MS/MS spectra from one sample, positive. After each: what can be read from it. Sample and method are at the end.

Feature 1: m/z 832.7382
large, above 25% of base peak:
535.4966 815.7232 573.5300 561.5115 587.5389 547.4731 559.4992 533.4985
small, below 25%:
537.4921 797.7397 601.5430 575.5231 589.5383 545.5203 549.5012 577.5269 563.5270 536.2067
Ion formula C52H98NO6+; adduct and structure open. A better scan would help confirm this. It comes off at 27.0 min.

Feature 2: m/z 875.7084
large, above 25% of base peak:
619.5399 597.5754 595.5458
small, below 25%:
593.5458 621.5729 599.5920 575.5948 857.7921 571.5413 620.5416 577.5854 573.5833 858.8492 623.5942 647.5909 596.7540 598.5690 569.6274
C55H96NaO6+; most likely C55H96O6 as [M+Na]+. No structure assigned. Likely class: Glycerolipids. A better scan would help confirm this. It comes off at 27.0 min.
Fragment ions: 619.5399 C41H72NaO2+; 595.5458 C41H71O2+; 593.5458 C36H74NaO4+; 571.5413 C37H72NaO2+

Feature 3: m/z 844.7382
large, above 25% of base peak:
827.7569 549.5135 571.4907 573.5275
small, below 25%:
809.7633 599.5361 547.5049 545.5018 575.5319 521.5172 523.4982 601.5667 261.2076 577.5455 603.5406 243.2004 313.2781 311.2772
Ion formula C53H98NO6+; adduct and structure open. A better scan would help confirm this. It comes off at 27.0 min.

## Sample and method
Source: Homo sapiens
MS platform: LTQ Velos ETD
Study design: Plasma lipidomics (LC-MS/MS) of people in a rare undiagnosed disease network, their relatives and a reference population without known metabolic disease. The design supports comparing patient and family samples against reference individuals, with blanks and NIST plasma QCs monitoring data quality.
Method: LC-MS/MS lipidomics positive mode
Clinical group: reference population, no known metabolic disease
Material: blood plasma
Project: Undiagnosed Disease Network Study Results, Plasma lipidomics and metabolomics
